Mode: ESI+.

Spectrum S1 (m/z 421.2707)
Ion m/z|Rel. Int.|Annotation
57.070|210|C4H9+
69.070|62|C5H9+
71.086|200|C5H11+
80.948|101|
81.070|127|C6H9+
83.086|106|C6H11+
85.101|136|C6H13+
90.977|107|
95.085|203|C7H11+
97.101|97|C7H13+
98.984|308|H4O4P+
109.101|84|C8H13+
155.010|999|C3H8O5P+
216.924|59|
What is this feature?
Tentative composition C21H42O6P+. (p = 0.74). tR 8.2 min.
Ranked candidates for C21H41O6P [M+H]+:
CPA(18:0/0:0), CCCCCCCCCCCCCCCCCC(=O)OCC1COP(=O)(O)O1, p=0.41
not listed, p=0.59

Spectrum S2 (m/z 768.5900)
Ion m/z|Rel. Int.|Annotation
55.055|70|C4H7+
57.034|79|C3H5O+
57.070|282|C4H9+
67.055|75|C5H7+
69.070|455|C5H9+
71.086|218|C5H11+
81.070|57|C6H9+
83.086|352|C6H11+
85.101|197|C6H13+
86.096|763|C5H12N+
95.086|45|C7H11+
97.101|338|C7H13+
111.117|58|C8H15+
146.982|999|C2H5NaO4P+
184.073|642|
185.077|83|
563.542|129|
585.519|69|C37H70NaO3+
696.179|42|
709.517|240|
710.513|52|
768.585|79|precursor
Identity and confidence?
Tentative composition C42H84NNaO7P+. (p = 0.85). tR 8.2 min.

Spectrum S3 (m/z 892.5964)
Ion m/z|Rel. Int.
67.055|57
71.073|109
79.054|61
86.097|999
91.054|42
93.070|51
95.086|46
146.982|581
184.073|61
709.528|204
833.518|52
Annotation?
Fragments with one fitting formula: 93.070 C7H9+, 86.097 C5H12N+, 79.054 C6H7+, 67.055 C5H7+. tR 8.2 min.

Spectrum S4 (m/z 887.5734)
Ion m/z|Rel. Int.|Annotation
51.010|48|
57.070|96|C4H9+
67.055|325|C5H7+
69.070|87|C5H9+
71.074|58|
71.086|89|C5H11+
79.055|229|C6H7+
81.070|298|C6H9+
85.101|63|C6H13+
86.097|999|C5H12N+
87.100|70|
91.054|446|C7H7+
93.070|248|C7H9+
95.085|288|C7H11+
105.070|62|C8H9+
107.086|80|C8H11+
109.102|108|C8H13+
117.070|89|C9H9+
119.086|260|C9H11+
121.101|73|C9H13+
129.069|66|C10H9+
133.101|95|C10H13+
146.982|841|
184.073|282|C5H15NO4P+
341.307|291|C24H39N+•
573.434|83|C32H61O8+
627.537|261|
774.745|82|
Which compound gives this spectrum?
Tentative composition C46H84N2O12P+. Another ion of the same compound would help confirm this. (p = 0.61). tR 8.3 min.

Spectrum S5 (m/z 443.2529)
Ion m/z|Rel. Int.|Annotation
90.977|127|
158.964|34|
176.992|240|C3H7NaO5P+
217.267|11|
443.253|999|precursor
What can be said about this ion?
Tentative composition C21H41NaO6P+. A better scan would help confirm this. (p = 0.74). tR 8.3 min.

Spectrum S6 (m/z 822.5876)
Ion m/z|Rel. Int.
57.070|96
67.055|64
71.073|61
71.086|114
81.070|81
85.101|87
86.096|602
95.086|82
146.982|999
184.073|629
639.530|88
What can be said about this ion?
Fragments with one fitting formula: 95.086 C7H11+, 86.096 C5H12N+, 85.101 C6H13+, 81.070 C6H9+, 71.086 C5H11+, 67.055 C5H7+, 57.070 C4H9+. tR 8.3 min.

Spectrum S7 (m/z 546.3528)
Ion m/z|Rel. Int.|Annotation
86.097|141|C5H12N+
99.080|717|C6H11O+
104.107|999|C5H14NO+
146.982|131|C2H5NaO4P+
340.223|70|
354.174|66|
487.279|426|C23H45NaO7P+ (C3H9N lost)
546.345|83|
What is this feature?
Tentatively the lipid LPC 18:0 (C26H54NO7P, [M+Na]+). (p = 0.59). tR 8.3 min.

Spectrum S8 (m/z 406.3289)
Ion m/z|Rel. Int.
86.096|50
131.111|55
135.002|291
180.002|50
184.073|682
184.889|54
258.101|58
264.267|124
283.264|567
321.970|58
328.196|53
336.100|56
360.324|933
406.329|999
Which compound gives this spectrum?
Neutral losses: CH2O2 to 360.324. Fragments with one fitting formula: 86.096 C5H12N+. Candidate ion formulas, none certain: C23H45NNaO3+ (score 0.10, explains 59%). tR 8.3 min.

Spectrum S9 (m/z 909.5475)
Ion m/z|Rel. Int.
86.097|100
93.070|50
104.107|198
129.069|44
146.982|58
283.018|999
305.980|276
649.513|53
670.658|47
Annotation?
Fragments with one fitting formula: 104.107 C5H14NO+, 93.070 C7H9+, 86.097 C5H12N+. Commonly read as 104.107 (choline), though other structures fit. tR 8.3 min.

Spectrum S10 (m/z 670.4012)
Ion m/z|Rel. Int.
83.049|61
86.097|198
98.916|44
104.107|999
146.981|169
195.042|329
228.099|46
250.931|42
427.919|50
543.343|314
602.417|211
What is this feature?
Fragments with one fitting formula: 104.107 C5H14NO+, 86.097 C5H12N+, 83.049 C5H7O+. Commonly read as 104.107 (choline), 86.097 (leucine or isoleucine immonium), though other structures fit. tR 8.4 min.

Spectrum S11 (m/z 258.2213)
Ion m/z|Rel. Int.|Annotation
80.948|48|
148.112|999|C10H14N+
258.220|156|precursor
Which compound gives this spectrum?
Tentative composition C18H28N+. (p = 0.84). tR 8.4 min.

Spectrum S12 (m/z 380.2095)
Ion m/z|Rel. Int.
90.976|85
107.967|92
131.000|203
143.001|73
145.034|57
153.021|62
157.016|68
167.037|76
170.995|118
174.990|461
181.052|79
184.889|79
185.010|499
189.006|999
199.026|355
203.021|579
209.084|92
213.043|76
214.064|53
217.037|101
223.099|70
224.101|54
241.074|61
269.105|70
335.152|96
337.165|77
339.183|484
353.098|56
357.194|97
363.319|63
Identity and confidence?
Likely metal adduct ion. (p = 0.57). tR 8.4 min.

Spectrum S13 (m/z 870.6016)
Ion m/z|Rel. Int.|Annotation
86.096|336|C5H12N+
146.982|419|C2H5NaO4P+
184.073|999|
619.469|65|
Which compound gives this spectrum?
Tentative composition C49H86NNaO8P+. Class: Glycerophospholipids. (p = 0.83). tR 8.4 min.

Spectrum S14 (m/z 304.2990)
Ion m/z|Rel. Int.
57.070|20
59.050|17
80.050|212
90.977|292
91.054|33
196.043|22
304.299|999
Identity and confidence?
[M]+ of C21H38N: Cetylpyridinium, CCCCCCCCCCCCCCCC[n+]1ccccc1, or an isomer much like it. tR 8.4 min.

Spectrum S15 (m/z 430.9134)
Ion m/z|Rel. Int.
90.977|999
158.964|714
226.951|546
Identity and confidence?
Reads as salt cluster ion (C6H6O12Na7+). (p = 0.84). tR 8.4 min.

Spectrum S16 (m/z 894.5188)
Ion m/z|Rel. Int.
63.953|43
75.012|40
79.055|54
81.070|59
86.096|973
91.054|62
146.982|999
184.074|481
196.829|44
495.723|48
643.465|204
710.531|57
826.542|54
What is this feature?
Fragments with one fitting formula: 91.054 C7H7+, 86.096 C5H12N+, 81.070 C6H9+, 79.055 C6H7+. tR 8.4 min.
